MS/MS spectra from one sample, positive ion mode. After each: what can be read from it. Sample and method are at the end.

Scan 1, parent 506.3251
506.325:100[precursor] 341.857:6 274.252:5[C17H33NNa+] 197.133:6[C15H17+] 133.102:10[C10H13+] 109.101:6[C8H13+] 104.107:8[C5H14NO+] 95.086:6[C7H11+] 91.889:12 81.070:10[C6H9+]
Identity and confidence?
C30H45NNaO4+; most likely C30H45NO4 as [M+Na]+. No structure assigned. Another ion of the same compound would help confirm this. Confidence 0.92. Retention 331 s.

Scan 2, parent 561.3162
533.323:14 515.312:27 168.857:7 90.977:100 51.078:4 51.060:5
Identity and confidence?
Mass differences fit CO to 533.323, CH2O2 to 515.312. Candidate ion formulas, none certain: C32H50O4PS+ 0.15. Retention 341 s.

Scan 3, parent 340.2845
323.274:100 277.216:77[C18H29O2+ (C2H9NO lost)] 161.133:26[C12H17+] 135.117:33[C10H15+] 121.101:28[C9H13+] 109.101:21[C8H13+] 107.086:34[C8H11+] 95.086:35[C7H11+] 93.070:23[C7H9+] 81.070:28[C6H9+]
Annotation?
The ion is C20H38NO3+. Confidence 0.93. Retention 343 s.

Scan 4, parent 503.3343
503.335:100[precursor] 344.207:6 261.146:8[C14H22NaO3+] 220.840:7 193.881:6 182.166:6 119.086:8[C9H11+] 107.086:9[C8H11+] 89.060:7 66.087:6
Best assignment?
Tentative composition C28H48NaO6+. This scan alone may not settle the call. Confidence 0.69. Retention 345 s.

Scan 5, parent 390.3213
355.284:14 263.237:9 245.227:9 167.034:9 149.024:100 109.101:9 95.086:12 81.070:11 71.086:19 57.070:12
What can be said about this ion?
The ion is C21H44NO5+. This scan alone may not settle the call. Retention 346 s.

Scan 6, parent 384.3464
339.346:28 338.342:100[C22H44NO+ (CH2O2 lost)] 321.316:33[C22H41O+ (CH5NO2 lost)] 135.117:27[C10H15+] 111.117:19[C8H15+] 97.101:25[C7H13+] 95.086:25[C7H11+] 81.070:25[C6H9+] 69.070:32[C5H9+] 57.070:20[C4H9+]
Best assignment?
Tentative composition C23H46NO3+. Confidence 0.80. Retention 420 s.

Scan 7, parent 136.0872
136.087:100[precursor] 134.071:12 111.055:63 110.071:11[C5H8N3+ (C2H2 lost)] 109.076:44[C6H9N2+ (HCN lost)] 96.068:25 96.056:38[C4H6N3+ (C3H4 lost)] 95.060:57[C5H7N2+ (C2H3N lost)] 68.050:22[C4H6N+ (C3H4N2 lost)] 56.050:11[C3H6N+ (C4H4N2 lost)]
Annotation?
The ion is C7H10N3+. Confidence 0.94. Retention 425 s.

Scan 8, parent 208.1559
173.133:50 168.077:41 166.109:40[C7H12N5+ (C3H6 lost)] 164.082:43 163.098:100[C8H11N4+ (C2H7N lost)] 122.072:44[C6H8N3+ (C4H10N2 lost)] 97.076:35[C5H9N2+] 95.086:36[C7H11+] 81.070:45[C6H9+] 70.065:34[C4H8N+]
Which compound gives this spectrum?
Tentative composition C10H18N5+. Confidence 0.55. Retention 444 s.

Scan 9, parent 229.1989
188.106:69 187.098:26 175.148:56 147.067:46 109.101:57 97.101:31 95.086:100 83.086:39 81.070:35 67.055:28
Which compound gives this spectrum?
Low-mass fragments fit 97.101 C7H13+, 83.086 C6H11+. Retention 448 s.

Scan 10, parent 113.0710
113.071:100[precursor] 98.007:42 96.081:44 95.060:49[C5H7N2+ (H2O lost)] 90.001:37 89.002:89 83.061:99[C4H7N2+ (CH2O lost)] 72.081:30 71.061:32[C3H7N2+ (C2H2O lost)] 70.065:76[C4H8N+ (HNCO lost)]
What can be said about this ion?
C5H9N2O+; most likely C5H8N2O as [M+H]+. No structure assigned. Confidence 0.89. Retention 496 s.

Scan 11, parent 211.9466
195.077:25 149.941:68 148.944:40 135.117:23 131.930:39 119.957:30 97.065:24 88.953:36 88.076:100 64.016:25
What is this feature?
No confident match or formula. Retention 502 s.

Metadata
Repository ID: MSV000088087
